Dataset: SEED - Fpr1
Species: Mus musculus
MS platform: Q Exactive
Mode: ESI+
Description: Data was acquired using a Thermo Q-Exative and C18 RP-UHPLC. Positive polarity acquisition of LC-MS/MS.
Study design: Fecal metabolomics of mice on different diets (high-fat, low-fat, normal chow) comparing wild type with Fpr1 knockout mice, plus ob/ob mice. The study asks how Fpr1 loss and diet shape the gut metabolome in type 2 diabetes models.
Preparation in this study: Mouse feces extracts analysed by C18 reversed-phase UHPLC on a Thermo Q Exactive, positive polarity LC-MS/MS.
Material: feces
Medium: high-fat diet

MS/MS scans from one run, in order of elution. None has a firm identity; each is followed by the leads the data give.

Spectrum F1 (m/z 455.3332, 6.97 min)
54.464 28
55.723 28
88.830 34
98.356 37
115.036 310 C3H8NaO3+
229.296 47
251.583 38
337.997 37
455.334 999 C24H48NaO6+ precursor
Call: Likely formula C24H48O6 ([M+Na]+, ion C24H48NaO6+). This scan alone may not settle the call. Estimated probability 0.89.

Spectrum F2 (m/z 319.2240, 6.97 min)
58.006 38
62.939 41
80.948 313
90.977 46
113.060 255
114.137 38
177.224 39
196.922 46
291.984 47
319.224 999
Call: Composition C18H32NaO3+; not identified further. Another ion of the same compound would help confirm this.

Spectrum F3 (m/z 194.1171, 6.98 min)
58.066 166 C3H8N+ (C8H8O2 lost)
107.049 24 C7H7O+ (C4H9NO lost)
111.968 23
116.968 22
135.044 540 C8H7O2+ (C3H9N lost)
136.047 25
194.117 999 C11H16NO2+ precursor
Call: Tentatively (4-carboxyphenyl)methyl-trimethylazanium, C[N+](C)(C)Cc1ccc(C(=O)O)cc1 (C11H16NO2, [M]+). Estimated probability 0.58.
Candidates for C11H16NO2 [M]+, with the chance of each: (4-carboxyphenyl)methyl-trimethylazanium, C[N+](C)(C)Cc1ccc(C(=O)O)cc1, p=0.58; (3-carboxyphenyl)methyl-trimethylazanium, C[N+](C)(C)Cc1cccc(C(=O)O)c1, p=0.06; something else, p=0.36

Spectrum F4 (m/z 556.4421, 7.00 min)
57.070 180 C4H9+
69.070 39
71.086 234 C5H11+
73.065 41 C4H9O+
80.948 38
85.101 183 C6H13+
87.044 124 C4H7O2+
89.060 999 C4H9O2+
90.977 41
133.086 455 C6H13O3+
177.111 76 C8H17O4+
274.105 33
430.800 45
539.415 45 C28H59O9+ (NH3 lost)
Call: [M+NH4]+ of C28H58O9; probably Octaethylene glycol monododecyl ether, CCCCCCCCCCCCOCCOCCOCCOCCOCCOCCOCCOCCO or a near isomer. Class: Organooxygen compounds. Estimated probability 0.74.
Candidates for C28H58O9 [M+NH4]+, with the chance of each: Octaethylene glycol monododecyl ether, CCCCCCCCCCCCOCCOCCOCCOCCOCCOCCOCCOCCO, p=0.74; something else, p=0.26

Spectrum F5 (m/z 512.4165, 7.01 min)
57.070 242 C4H9+
71.086 228 C5H11+
73.065 39
85.101 200 C6H13+
89.060 999 C4H9O2+
97.101 44 C7H13+
133.086 511 C6H13O3+
177.112 143 C8H17O4+
257.247 38
327.203 47
495.388 35
Call: [M+NH4]+ of C26H54O8; a weak lead is Dodecylheptaglycol, CCCCCCCCCCCCOCCOCCOCCOCCOCCOCCOCCO or something close to it. Class: Organooxygen compounds. Estimated probability 0.52.
Candidates for C26H54O8 [M+NH4]+, with the chance of each: Dodecylheptaglycol, CCCCCCCCCCCCOCCOCCOCCOCCOCCOCCOCCO, p=0.52; something else, p=0.48

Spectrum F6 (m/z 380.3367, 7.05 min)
57.070 310 C4H9+
71.086 209 C5H11+
85.101 134 C6H13+
89.060 999
90.977 52
107.070 66 C4H11O3+
133.086 392
177.113 51
195.123 258 C8H19O5+ (C12H27N lost)
363.310 217 C20H43O5+ (NH3 lost)
Call: [M+NH4]+ of C20H42O5; probably 3,6,9,12-Tetraoxatetracosan-1-ol, CCCCCCCCCCCCOCCOCCOCCOCCO or a near isomer. Class: Organooxygen compounds. Estimated probability 0.80.
Candidates for C20H42O5 [M+NH4]+, with the chance of each: 3,6,9,12-Tetraoxatetracosan-1-ol, CCCCCCCCCCCCOCCOCCOCCOCCO, p=0.80; 2-[2-[2-[2-(5-methylundecoxy)ethoxy]ethoxy]ethoxy]ethanol, CCCCCCC(C)CCCCOCCOCCOCCOCCO, p=0.05; something else, p=0.15

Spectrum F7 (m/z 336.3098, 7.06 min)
57.070 185 C4H9+
71.086 212 C5H11+
80.948 182
85.101 182 C6H13+
89.060 999
90.977 73
107.070 70 C4H11O3+
133.086 223
151.096 603 C6H15O4+ (C12H27N lost)
319.283 128 C18H39O4+ (NH3 lost)
Call: [M+NH4]+ of C18H38O4; probably Triethylene Glycol Monododecyl Ether, CCCCCCCCCCCCOCCOCCOCCO or a near isomer. Estimated probability 0.78.
Candidates for C18H38O4 [M+NH4]+, with the chance of each: Triethylene Glycol Monododecyl Ether, CCCCCCCCCCCCOCCOCCOCCO, p=0.78; 2-[2-[2-(10-methylundecoxy)ethoxy]ethoxy]ethanol, CC(C)CCCCCCCCCOCCOCCOCCO, p=0.03; something else, p=0.19

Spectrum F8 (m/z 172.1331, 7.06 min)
67.055 464 C5H7+ (C4H11NO2 lost)
72.045 104
83.086 75 C6H11+ (C3H7NO2 lost)
87.044 739 C4H7O2+ (C5H11N lost)
89.071 144
95.085 56 C7H11+ (C2H7NO2 lost)
109.101 999 C8H13+ (CH5NO2 lost)
119.086 71 C9H11+ (2 H2O + NH3 lost)
122.019 57
137.096 63 C9H13O+ (H2O + NH3 lost)
148.977 72
149.940 125
150.014 101
155.107 134 C9H15O2+ (NH3 lost)
Call: Likely formula C9H14O2 ([M+NH4]+, ion C9H18NO2+). Estimated probability 0.86.

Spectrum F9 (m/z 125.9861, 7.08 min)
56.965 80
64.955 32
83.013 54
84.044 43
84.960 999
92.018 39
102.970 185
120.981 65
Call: Reads as calcium adduct ion (CaC3H4NO2+). Estimated probability 0.65.

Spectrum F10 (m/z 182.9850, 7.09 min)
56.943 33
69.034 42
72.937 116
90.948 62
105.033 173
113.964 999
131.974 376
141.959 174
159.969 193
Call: Likely inorganic or metal-containing ion. Estimated probability 0.80.

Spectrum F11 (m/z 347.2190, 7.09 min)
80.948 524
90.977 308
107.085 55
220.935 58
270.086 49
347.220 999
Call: Composition C19H32NaO4+; not identified further. Another ion of the same compound would help confirm this.

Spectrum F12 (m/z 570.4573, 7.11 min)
57.070 409 C4H9+
71.086 466 C5H11+
73.029 97 C3H5O2+
85.101 256 C6H13+
89.060 999 C4H9O2+
90.977 85
133.086 673 C6H13O3+
152.937 45
177.112 234 C8H17O4+
324.120 55
407.789 58
Call: [M+NH4]+ of C29H60O9; a weak lead is CCCCCCCCCCCCCOCCOCCOCCOCCOCCOCCOCCOCCO or something close to it. Class: Organooxygen compounds. Estimated probability 0.55.
Candidates for C29H60O9 [M+NH4]+, with the chance of each: CCCCCCCCCCCCCOCCOCCOCCOCCOCCOCCOCCOCCO, p=0.55; CC(C)CCCCCCCCCCOCCOCCOCCOCCOCCOCCOCCOCCO, p=0.05; CCCCCCCCCCCC(C)OCCOCCOCCOCCOCCOCCOCCOCCO, p=0.04; something else, p=0.36

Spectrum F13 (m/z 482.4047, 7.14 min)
57.070 291 C4H9+
64.978 36
71.086 321 C5H11+
80.948 51
85.101 166 C6H13+
89.060 999
90.977 47
126.022 41
133.086 545
177.112 203
220.935 33
283.175 307 C12H27O7+ (C13H29N lost)
288.922 34
465.379 79 C25H53O7+ (NH3 lost)
Call: Likely formula C25H52O7 ([M+NH4]+, ion C25H56NO7+). Estimated probability 0.88.
Candidates for C25H52O7 [M+NH4]+, with the chance of each: CCCCCCCCCCCCCOCCOCCOCCOCCOCCOCCO, p=0.28; CCCCCCCCCCCC(C)OCCOCCOCCOCCOCCOCCO (in silico), p=0.06; something else, p=0.66

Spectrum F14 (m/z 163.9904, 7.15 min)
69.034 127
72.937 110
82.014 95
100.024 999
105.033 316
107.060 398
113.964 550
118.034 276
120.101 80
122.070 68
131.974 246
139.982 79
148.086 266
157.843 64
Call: Reads as iron adduct ion (FeC5H6N3+). Estimated probability 0.88.

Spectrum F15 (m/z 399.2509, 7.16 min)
57.070 817 C4H9+
71.086 251 C5H11+
81.070 210 C6H9+
83.086 500 C6H11+
85.101 184 C6H13+
95.085 182 C7H11+
101.059 222 C5H9O2+
109.101 183 C8H13+
111.044 207 C6H7O2+
137.060 690 C8H9O2+
151.076 720 C9H11O2+
177.091 440 C11H13O2+
199.073 999 C6H16O5P+
262.923 180
Call: Tentatively Tri(butoxyethyl)phosphate, CCCCOCCOP(=O)(OCCOCCCC)OCCOCCCC (C18H39O7P, [M+H]+). This scan alone may not settle the call. Estimated probability 0.66.
Candidates for C18H39O7P [M+H]+, with the chance of each: Tri(butoxyethyl)phosphate, CCCCOCCOP(=O)(OCCOCCCC)OCCOCCCC, p=0.66; something else, p=0.34

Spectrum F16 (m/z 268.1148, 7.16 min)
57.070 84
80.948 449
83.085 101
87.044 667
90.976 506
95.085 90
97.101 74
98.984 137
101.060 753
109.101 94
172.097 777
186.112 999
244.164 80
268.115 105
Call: Small ions: 172.097 C8H14NO3+, 109.101 C8H13+, 101.060 C5H9O2+, 97.101 C7H13+, 95.085 C7H11+, 87.044 C4H7O2+, 83.085 C6H11+, 57.070 C4H9+. Formula: undetermined. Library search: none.

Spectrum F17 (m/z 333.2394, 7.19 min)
57.070 219 C4H9+
58.066 79
71.086 102 C5H11+
80.948 62
85.101 55 C6H13+
89.060 530
91.054 189 C7H7+
128.953 84
133.086 59
149.060 96
151.097 268
175.135 42
240.269 49
333.240 999 C19H34NaO3+ precursor
Call: Ion formula probably C19H34NaO3+. Another ion of the same compound would help confirm this. Estimated probability 0.71.

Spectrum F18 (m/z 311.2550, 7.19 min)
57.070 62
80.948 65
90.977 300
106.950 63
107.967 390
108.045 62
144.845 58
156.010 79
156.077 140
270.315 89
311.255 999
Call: Small ions: 108.045 C6H6NO+, 57.070 C4H9+. Formula: undetermined. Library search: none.

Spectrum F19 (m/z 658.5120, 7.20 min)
57.070 57 C4H9+
73.028 35
74.958 34
87.044 68 C4H7O2+
89.060 999 C4H9O2+
91.951 34
133.086 799 C6H13O3+
177.111 170 C8H17O4+
207.800 34
265.953 42
313.381 36
443.357 41
459.276 41
593.706 41
Call: Likely formula C33H68O11 ([M+NH4]+, ion C33H72NO11+). Class: Organooxygen compounds. Estimated probability 0.77.
Candidates for C33H68O11 [M+NH4]+, with the chance of each: C13-Alcohol-10-ethoxylate, CCCCCCCCCCCCCOCCOCCOCCOCCOCCOCCOCCOCCOCCOCCO, p=0.23; CCCCCCCCCCCC(C)OCCOCCOCCOCCOCCOCCOCCOCCOCCOCCO, p=0.20; CC(C)CCCCCCCCCCOCCOCCOCCOCCOCCOCCOCCOCCOCCOCCO, p=0.05; something else, p=0.52

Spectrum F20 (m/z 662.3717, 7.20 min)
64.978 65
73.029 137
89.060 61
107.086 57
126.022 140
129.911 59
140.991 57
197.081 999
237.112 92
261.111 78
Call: Small ions: 107.086 C8H11+, 89.060 C4H9O2+, 73.029 C3H5O2+. Formula: undetermined. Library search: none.

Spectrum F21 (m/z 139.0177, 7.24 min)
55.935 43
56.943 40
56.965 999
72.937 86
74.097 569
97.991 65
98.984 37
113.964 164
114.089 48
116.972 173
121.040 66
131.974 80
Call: Likely inorganic or metal-containing ion. This scan alone may not settle the call. Estimated probability 0.78.

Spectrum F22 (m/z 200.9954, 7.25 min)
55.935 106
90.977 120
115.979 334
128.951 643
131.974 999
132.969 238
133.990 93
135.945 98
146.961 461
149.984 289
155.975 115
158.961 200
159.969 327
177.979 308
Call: Likely inorganic or metal-containing ion. Estimated probability 0.80.

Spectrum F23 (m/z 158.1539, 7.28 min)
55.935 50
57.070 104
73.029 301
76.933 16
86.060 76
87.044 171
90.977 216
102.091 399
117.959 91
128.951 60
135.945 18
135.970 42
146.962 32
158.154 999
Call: Ion formula probably C9H20NO+.

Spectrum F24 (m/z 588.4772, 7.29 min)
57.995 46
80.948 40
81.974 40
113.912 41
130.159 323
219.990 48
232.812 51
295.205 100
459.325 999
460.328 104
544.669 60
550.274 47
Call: Candidate ion formulas, none certain: C40H62NO2+ 0.64. Assuming C40H62NO2+: peaks explained: 459.325 C32H43O2+, 295.205 C21H27O+, 130.159 C8H20N+. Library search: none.

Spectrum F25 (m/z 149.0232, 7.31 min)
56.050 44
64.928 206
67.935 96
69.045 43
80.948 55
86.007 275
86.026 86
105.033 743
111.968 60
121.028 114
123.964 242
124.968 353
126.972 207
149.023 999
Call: Ion formula probably C8H5O3+.

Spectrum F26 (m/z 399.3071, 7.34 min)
55.055 167 C4H7+
57.070 369 C4H9+
71.086 71 C5H11+
80.948 54
83.086 91 C6H11+
90.976 44
101.096 68 C6H13O+
109.918 42
129.054 86 C6H9O3+
147.065 57 C6H11O4+
199.073 293
311.294 234 C20H39O2+ (CH5NaO3 lost)
327.834 49
399.310 999 C21H44NaO5+ precursor
Call: Ion formula probably C21H44NaO5+. Another ion of the same compound would help confirm this. Estimated probability 0.66.

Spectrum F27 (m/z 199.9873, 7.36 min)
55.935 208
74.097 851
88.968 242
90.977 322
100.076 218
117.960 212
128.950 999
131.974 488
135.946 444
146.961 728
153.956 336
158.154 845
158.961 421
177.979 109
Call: Likely inorganic or metal-containing ion. Estimated probability 0.80.

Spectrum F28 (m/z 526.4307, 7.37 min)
57.070 256 C4H9+
71.086 253 C5H11+
73.065 39
85.101 190 C6H13+
89.060 999
90.976 34
133.086 510
177.112 143
509.402 51
Call: [M+NH4]+ of C27H56O8; a weak lead is CCCCCCCCCCCCCOCCOCCOCCOCCOCCOCCOCCO or something close to it. Class: Organooxygen compounds. Estimated probability 0.70.
Candidates for C27H56O8 [M+NH4]+, with the chance of each: CCCCCCCCCCCCCOCCOCCOCCOCCOCCOCCOCCO, p=0.70; CC(C)CCCCCCCCCCOCCOCCOCCOCCOCCOCCOCCO, p=0.04; something else, p=0.26

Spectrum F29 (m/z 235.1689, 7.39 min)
57.070 207 C4H9+ (C11H14O2 lost)
82.945 43
88.022 56
95.085 62 C7H11+ (C8H12O2 lost)
152.947 46
170.958 95
176.096 73
179.107 263 C11H15O2+ (C4H8 lost)
192.109 236
201.115 55
214.171 43
217.159 296 C15H21O+ (H2O lost)
227.144 49
235.169 999 C15H23O2+ precursor
Call: Likely formula C15H22O2 ([M+H]+, ion C15H23O2+). Estimated probability 0.81.
Candidates for C15H22O2 [M+H]+, with the chance of each: 3,5-Ditert-butyl-4-hydroxybenzaldehyde, CC(C)(C)c1cc(C=O)cc(C(C)(C)C)c1O, p=0.14; something else, p=0.86
